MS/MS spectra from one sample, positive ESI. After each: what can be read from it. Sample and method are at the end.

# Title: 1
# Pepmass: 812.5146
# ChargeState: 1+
- 95.0490 / 55 C6H7O+
- 95.0855 / 36 C7H11+
- 107.0854 / 33 C8H11+
- 109.1009 / 36 C8H13+
- 137.0961 / 57 C9H13O+
- 137.1323 / 54 C10H17+
- 147.1172 / 50 C11H15+
- 149.0961 / 100 C10H13O+
- 165.1273 / 95 C11H17O+
- 183.1380 / 62 C11H19O2+
- 189.1270 / 40 C13H17O+
- 207.1378 / 62 C13H19O2+
- 211.0964 / 70 C11H15O4+
- 225.1486 / 74 C13H21O3+
- 251.1275 / 56 C14H19O4+
- 355.2265 / 45 C23H31O3+
- 373.2372 / 81 C23H33O4+
- 391.2486 / 36 C23H35O5+
Assignment: Best ion formula, uncertain: C43H74NO13+. Another ion of the same compound would help confirm this. tR 438 s.

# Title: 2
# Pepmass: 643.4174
- 67.0544 / 2
- 95.0858 / 3
- 121.1010 / 2
- 191.1042 / 3
- 195.0991 / 100 C9H16NaO3+
- 263.1248 / 3
- 301.1414 / 3
- 317.2101 / 8
- 330.2046 / 3
- 331.1847 / 7
- 333.2052 / 3
- 335.2205 / 4
- 349.1994 / 3
- 371.2194 / 49 C21H32NaO4+
- 429.2245 / 3
- 471.3107 / 3
- 543.3274 / 3
- 643.4189 / 33 C36H60NaO8+ (precursor)
Assignment: C36H60NaO8+; most likely C36H60O8 as [M+Na]+. No structure assigned. tR 440 s.

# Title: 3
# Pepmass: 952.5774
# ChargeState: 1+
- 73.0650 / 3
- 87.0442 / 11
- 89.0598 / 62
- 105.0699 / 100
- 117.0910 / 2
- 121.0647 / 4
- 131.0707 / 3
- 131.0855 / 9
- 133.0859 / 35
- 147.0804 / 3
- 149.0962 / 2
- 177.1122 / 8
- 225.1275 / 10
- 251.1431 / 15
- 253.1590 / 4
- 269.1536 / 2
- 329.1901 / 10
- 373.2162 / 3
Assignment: Fragments with one fitting formula: 133.0859 C6H13O3+, 131.0855 C10H11+, 105.0699 C8H9+, 89.0598 C4H9O2+, 87.0442 C4H7O2+. Commonly read as 133.0859 (polyethylene glycol unit), 89.0598 (polyethylene glycol unit), though other structures fit. tR 439 s.

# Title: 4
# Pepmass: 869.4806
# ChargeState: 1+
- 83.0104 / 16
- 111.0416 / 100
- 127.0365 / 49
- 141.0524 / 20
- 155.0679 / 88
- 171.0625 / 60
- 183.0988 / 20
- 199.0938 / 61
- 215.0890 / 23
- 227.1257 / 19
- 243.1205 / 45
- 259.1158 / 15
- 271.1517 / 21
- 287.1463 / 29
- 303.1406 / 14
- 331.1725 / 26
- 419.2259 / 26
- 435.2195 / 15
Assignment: Best ion formula, uncertain: C40H78NaO14P2+. The selected precursor is its M+2 isotope peak. tR 443 s.

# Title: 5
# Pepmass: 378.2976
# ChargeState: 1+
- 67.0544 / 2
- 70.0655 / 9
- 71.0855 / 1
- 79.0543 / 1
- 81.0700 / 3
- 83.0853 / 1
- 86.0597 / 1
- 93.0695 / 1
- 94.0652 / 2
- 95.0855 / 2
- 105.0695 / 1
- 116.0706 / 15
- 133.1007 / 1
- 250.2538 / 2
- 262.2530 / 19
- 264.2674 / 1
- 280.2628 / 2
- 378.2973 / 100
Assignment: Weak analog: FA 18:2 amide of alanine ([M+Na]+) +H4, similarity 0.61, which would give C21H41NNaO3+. Tentative formulas, best first: C21H41NNaO3+ 0.10. Fragments with one fitting formula: 133.1007 C10H13+, 116.0706 C5H10NO2+, 105.0695 C8H9+, 95.0855 C7H11+, 94.0652 C6H8N+, 93.0695 C7H9+, 86.0597 C4H8NO+, 83.0853 C6H11+, 81.0700 C6H9+, 79.0543 C6H7+, 71.0855 C5H11+, 70.0655 C4H8N+, 67.0544 C5H7+. Commonly read as 70.0655 (proline immonium), though other structures fit. tR 451 s.

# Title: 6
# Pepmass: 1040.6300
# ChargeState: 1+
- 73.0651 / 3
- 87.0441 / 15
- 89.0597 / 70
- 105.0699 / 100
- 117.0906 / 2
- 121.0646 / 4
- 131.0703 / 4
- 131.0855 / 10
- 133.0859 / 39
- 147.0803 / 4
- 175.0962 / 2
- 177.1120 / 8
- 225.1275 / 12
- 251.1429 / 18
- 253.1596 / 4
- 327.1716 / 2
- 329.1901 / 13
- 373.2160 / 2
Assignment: Fragments with one fitting formula: 133.0859 C6H13O3+, 131.0855 C10H11+, 105.0699 C8H9+, 89.0597 C4H9O2+, 87.0441 C4H7O2+. Commonly read as 133.0859 (polyethylene glycol unit), 89.0597 (polyethylene glycol unit), though other structures fit. tR 437 s.

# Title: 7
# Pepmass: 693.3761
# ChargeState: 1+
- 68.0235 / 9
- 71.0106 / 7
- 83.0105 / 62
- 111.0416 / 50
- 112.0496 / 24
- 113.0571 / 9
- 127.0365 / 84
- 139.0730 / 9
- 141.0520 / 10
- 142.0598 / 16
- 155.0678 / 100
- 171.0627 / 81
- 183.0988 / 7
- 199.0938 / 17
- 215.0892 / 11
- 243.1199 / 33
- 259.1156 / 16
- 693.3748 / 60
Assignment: Tentative formulas, best first: C42H54NaO7+ 0.13. tR 449 s.

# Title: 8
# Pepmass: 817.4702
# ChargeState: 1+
- 265.1413 / 42 C13H22NaO4+
- 309.1308 / 100 C14H22NaO6+
- 322.3333 / 5
- 344.9287 / 4
- 403.2457 / 19 C22H36NaO5+
- 413.2323 / 29 C25H33O5+
- 431.2404 / 96 C23H36NaO6+
- 531.3300 / 18
- 817.4659 / 9 C43H70NaO13+ (precursor)
Assignment: Best ion formula, uncertain: C43H70NaO13+. tR 438 s.

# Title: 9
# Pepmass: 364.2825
- 56.0501 / 10 C3H6N+
- 67.0546 / 10 C5H7+
- 69.0702 / 11 C5H9+
- 71.0860 / 23 C5H11+
- 72.0811 / 27 C4H10N+
- 81.0701 / 13 C6H9+
- 83.0105 / 23 C2H4NaO2+
- 88.1122 / 41 C5H14N+
- 95.0854 / 12 C7H11+
- 102.0549 / 40 C4H8NO2+
- 102.0912 / 11 C5H12NO+
- 107.0854 / 9 C8H11+
- 109.1013 / 9 C8H13+
- 170.1175 / 25 C9H16NO2+
- 240.1959 / 16 C14H26NO2+
- 248.2012 / 17
- 304.2327 / 100
- 346.2765 / 12
Assignment: C20H39NNaO3+; most likely C20H39NO3 as [M+Na]+. No structure assigned. Another ion of the same compound would help confirm this. tR 446 s.

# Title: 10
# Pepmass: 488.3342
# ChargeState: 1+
- 81.0701 / 3
- 107.0853 / 2
- 122.0210 / 5 C4H5NNaO2+
- 150.0529 / 3
- 151.0731 / 2
- 175.1096 / 21 C10H16NaO+
- 176.1047 / 6 C9H15NNaO+
- 189.1243 / 2
- 194.1161 / 6 C9H17NNaO2+
- 205.1200 / 3
- 219.1353 / 4
- 247.1305 / 100 C13H20NaO3+
- 261.1470 / 2
- 275.1993 / 2
- 318.2186 / 2
- 335.2204 / 13
- 470.3245 / 3
- 488.3336 / 12 C27H47NNaO5+ (precursor)
Assignment: Best ion formula, uncertain: C27H47NNaO5+. Another ion of the same compound would help confirm this. tR 462 s.

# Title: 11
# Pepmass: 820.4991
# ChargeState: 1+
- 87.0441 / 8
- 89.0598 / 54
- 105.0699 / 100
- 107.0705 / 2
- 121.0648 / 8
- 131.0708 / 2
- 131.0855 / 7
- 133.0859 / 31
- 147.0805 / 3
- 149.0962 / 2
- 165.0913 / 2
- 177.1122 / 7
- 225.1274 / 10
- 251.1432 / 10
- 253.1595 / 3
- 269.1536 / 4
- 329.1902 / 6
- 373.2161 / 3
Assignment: Fragments with one fitting formula: 133.0859 C6H13O3+, 131.0855 C10H11+, 121.0648 C8H9O+, 105.0699 C8H9+, 89.0598 C4H9O2+, 87.0441 C4H7O2+. Commonly read as 133.0859 (polyethylene glycol unit), 89.0598 (polyethylene glycol unit), though other structures fit. tR 445 s.

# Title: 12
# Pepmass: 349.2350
- 67.0545 / 1 C5H7+
- 81.0700 / 1 C6H9+
- 95.0854 / 1 C7H11+
- 109.1012 / 1 C8H13+
- 349.2349 / 100 C19H34NaO4+ (precursor)
Assignment: Best ion formula, uncertain: C19H34NaO4+. tR 450 s.

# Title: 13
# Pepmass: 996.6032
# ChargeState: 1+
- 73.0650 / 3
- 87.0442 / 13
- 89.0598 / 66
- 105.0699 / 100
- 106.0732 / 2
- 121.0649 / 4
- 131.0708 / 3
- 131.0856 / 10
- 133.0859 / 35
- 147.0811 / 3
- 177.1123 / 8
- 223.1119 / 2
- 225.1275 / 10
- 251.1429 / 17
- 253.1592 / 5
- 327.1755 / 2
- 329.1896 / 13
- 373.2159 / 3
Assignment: Fragments with one fitting formula: 133.0859 C6H13O3+, 131.0856 C10H11+, 105.0699 C8H9+, 89.0598 C4H9O2+, 87.0442 C4H7O2+. Commonly read as 133.0859 (polyethylene glycol unit), 89.0598 (polyethylene glycol unit), though other structures fit. tR 439 s.

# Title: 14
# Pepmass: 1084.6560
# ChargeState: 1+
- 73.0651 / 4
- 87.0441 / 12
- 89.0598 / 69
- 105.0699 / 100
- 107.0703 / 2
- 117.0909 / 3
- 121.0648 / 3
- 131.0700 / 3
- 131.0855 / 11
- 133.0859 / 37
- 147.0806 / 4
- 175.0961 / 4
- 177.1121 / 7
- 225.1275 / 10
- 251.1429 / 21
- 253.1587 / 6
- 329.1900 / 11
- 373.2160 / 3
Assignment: Fragments with one fitting formula: 133.0859 C6H13O3+, 131.0855 C10H11+, 105.0699 C8H9+, 89.0598 C4H9O2+, 87.0441 C4H7O2+. Commonly read as 133.0859 (polyethylene glycol unit), 89.0598 (polyethylene glycol unit), though other structures fit. tR 437 s.

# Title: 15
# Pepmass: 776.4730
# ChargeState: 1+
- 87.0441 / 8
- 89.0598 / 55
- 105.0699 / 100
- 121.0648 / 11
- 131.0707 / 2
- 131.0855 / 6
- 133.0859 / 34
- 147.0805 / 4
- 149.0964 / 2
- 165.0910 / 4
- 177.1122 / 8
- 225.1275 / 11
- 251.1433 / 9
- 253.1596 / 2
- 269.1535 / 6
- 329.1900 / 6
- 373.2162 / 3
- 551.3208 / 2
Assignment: Fragments with one fitting formula: 133.0859 C6H13O3+, 131.0855 C10H11+, 121.0648 C8H9O+, 105.0699 C8H9+, 89.0598 C4H9O2+, 87.0441 C4H7O2+. Commonly read as 133.0859 (polyethylene glycol unit), 89.0598 (polyethylene glycol unit), though other structures fit. tR 445 s.

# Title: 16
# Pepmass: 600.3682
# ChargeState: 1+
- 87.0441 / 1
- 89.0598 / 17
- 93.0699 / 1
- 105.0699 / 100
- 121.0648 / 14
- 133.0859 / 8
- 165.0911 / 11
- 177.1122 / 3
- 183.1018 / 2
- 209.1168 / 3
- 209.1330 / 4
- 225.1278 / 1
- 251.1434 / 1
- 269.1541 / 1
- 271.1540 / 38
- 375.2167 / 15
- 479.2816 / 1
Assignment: Tentative formulas, best first: C38H50NO5+ 0.76. Under C38H50NO5+: peaks explained: 375.2167 C22H31O5+, 271.1540 C14H23O5+, 165.0911 C10H13O2+, 121.0648 C8H9O+, 105.0699 C8H9+. tR 452 s.

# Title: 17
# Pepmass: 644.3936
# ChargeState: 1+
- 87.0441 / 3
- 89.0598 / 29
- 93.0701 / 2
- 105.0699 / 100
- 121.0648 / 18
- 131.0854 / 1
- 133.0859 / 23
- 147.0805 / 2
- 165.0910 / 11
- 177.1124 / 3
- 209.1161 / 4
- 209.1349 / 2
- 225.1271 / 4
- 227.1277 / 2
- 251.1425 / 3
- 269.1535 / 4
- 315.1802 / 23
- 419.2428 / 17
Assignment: Fragments with one fitting formula: 165.0910 C10H13O2+, 133.0859 C6H13O3+, 121.0648 C8H9O+, 105.0699 C8H9+, 89.0598 C4H9O2+. Commonly read as 133.0859 (polyethylene glycol unit), 89.0598 (polyethylene glycol unit), though other structures fit. tR 450 s.

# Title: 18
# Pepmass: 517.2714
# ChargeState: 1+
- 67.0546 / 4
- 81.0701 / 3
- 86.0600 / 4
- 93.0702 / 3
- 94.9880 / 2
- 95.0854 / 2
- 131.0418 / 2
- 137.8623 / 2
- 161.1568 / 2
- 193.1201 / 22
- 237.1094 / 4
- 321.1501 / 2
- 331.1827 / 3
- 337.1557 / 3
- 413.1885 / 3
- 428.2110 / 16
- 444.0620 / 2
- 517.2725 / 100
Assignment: Best ion formula, uncertain: C31H42KO4+. Another ion of the same compound would help confirm this. tR 456 s.

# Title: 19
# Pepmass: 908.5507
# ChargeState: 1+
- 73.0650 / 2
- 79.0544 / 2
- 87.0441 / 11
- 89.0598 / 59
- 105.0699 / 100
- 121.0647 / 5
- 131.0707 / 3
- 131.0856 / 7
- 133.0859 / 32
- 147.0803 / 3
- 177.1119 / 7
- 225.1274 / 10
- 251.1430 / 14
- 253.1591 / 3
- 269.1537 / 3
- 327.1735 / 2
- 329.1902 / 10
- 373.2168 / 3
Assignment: Fragments with one fitting formula: 133.0859 C6H13O3+, 131.0856 C10H11+, 121.0647 C8H9O+, 105.0699 C8H9+, 89.0598 C4H9O2+, 87.0441 C4H7O2+. Commonly read as 133.0859 (polyethylene glycol unit), 89.0598 (polyethylene glycol unit), though other structures fit. tR 441 s.

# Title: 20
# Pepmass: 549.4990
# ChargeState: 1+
- 67.0544 / 2
- 81.0702 / 2
- 93.0699 / 1
- 95.0854 / 2
- 105.0699 / 1
- 107.0858 / 1
- 109.1015 / 1
- 264.1577 / 1
- 266.1355 / 3
- 267.1186 / 5
- 305.2945 / 4 C20H37N2+
- 388.3881 / 1
- 433.3790 / 10 C27H49N2O2+
- 513.4761 / 3
- 531.4883 / 48 C34H63N2O2+ (H2O lost)
- 532.0864 / 1
- 532.4922 / 2
- 549.4987 / 100 C34H65N2O3+ (precursor)
Assignment: Tentatively CCCCCCCCCCCCC(O)C1CCC(C(O)CCCCCCCCCCCCc2ccnn2C)O1 or a related isomer (C34H64N2O3, [M+H]+). tR 465 s.
Candidates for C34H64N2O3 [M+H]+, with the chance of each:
38% CCCCCCCCCCCCC(O)C1CCC(C(O)CCCCCCCCCCCCc2ccnn2C)O1
7% CCCCCCCCCCCCC(O)C1CCC(C(O)CCCCCCCCCCCCc2cnn(C)c2)O1
55% other

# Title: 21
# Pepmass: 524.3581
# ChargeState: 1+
- 95.0855 / 26 C7H11+
- 107.0855 / 27 C8H11+
- 123.1167 / 22 C9H15+
- 137.1324 / 40 C10H17+
- 147.1167 / 32 C11H15+
- 151.1117 / 24 C10H15O+
- 165.1273 / 83 C11H17O+
- 183.1378 / 38 C11H19O2+
- 189.1273 / 25 C13H17O+
- 197.1532 / 20 C12H21O2+
- 207.1380 / 37 C13H19O2+
- 225.1481 / 19 C13H21O3+
- 371.2214 / 42
- 389.2321 / 37
- 453.3009 / 23 C29H41O4+ (H9NO3 lost)
- 471.3104 / 100 C29H43O5+ (2 H2O + NH3 lost)
- 489.3209 / 93 C29H45O6+ (H2O + NH3 lost)
- 507.3313 / 19 C29H47O7+ (NH3 lost)
Assignment: Best ion formula, uncertain: C29H50NO7+. tR 434 s.

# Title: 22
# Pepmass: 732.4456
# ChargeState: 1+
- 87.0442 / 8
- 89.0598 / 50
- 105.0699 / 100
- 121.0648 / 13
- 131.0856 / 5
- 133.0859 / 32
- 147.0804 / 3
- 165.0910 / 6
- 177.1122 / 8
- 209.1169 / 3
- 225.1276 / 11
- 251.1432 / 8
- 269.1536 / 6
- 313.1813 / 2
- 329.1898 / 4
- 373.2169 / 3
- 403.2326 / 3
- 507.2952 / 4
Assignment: Fragments with one fitting formula: 165.0910 C10H13O2+, 133.0859 C6H13O3+, 121.0648 C8H9O+, 105.0699 C8H9+, 89.0598 C4H9O2+, 87.0442 C4H7O2+. Commonly read as 133.0859 (polyethylene glycol unit), 89.0598 (polyethylene glycol unit), though other structures fit. tR 447 s.

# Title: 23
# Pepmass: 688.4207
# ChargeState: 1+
- 87.0441 / 6 C4H7O2+
- 89.0597 / 41
- 105.0699 / 100 C8H9+
- 121.0648 / 16 C8H9O+
- 131.0856 / 3
- 133.0858 / 28
- 147.0802 / 3
- 165.0909 / 9 C10H13O2+
- 177.1120 / 9
- 209.1153 / 3
- 225.1273 / 8 C16H17O+
- 251.1431 / 6 C18H19O+
- 269.1537 / 7 C18H21O2+
- 271.1545 / 2
- 329.1898 / 2
- 359.2062 / 12 C18H31O7+
- 373.2153 / 2
- 463.2686 / 11 C26H39O7+
Assignment: Best ion formula, uncertain: C42H58NO7+. Another ion of the same compound would help confirm this. tR 449 s.

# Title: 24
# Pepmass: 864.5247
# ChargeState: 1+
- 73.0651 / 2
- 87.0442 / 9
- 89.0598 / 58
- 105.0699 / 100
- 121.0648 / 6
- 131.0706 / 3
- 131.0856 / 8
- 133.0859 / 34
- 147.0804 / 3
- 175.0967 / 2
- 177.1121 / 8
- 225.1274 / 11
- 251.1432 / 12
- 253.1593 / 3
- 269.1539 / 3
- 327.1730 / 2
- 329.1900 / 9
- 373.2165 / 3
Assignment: Fragments with one fitting formula: 133.0859 C6H13O3+, 131.0856 C10H11+, 121.0648 C8H9O+, 105.0699 C8H9+, 89.0598 C4H9O2+, 87.0442 C4H7O2+. Commonly read as 133.0859 (polyethylene glycol unit), 89.0598 (polyethylene glycol unit), though other structures fit. tR 442 s.

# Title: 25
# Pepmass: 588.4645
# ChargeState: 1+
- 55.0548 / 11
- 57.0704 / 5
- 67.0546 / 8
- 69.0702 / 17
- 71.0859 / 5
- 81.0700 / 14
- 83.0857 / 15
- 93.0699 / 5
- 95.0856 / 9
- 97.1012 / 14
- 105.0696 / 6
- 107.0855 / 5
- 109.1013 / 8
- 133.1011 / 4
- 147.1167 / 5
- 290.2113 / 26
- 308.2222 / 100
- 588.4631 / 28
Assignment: Tentative formulas, best first: C33H66NO5S+ 0.11. Fragments with one fitting formula: 147.1167 C11H15+, 109.1013 C8H13+, 105.0696 C8H9+, 97.1012 C7H13+, 95.0856 C7H11+, 93.0699 C7H9+, 83.0857 C6H11+, 81.0700 C6H9+, 71.0859 C5H11+, 69.0702 C5H9+, 67.0546 C5H7+, 57.0704 C4H9+. tR 436 s.

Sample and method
Source given for the study: environmental samples
MS platform: Q Exactive
Run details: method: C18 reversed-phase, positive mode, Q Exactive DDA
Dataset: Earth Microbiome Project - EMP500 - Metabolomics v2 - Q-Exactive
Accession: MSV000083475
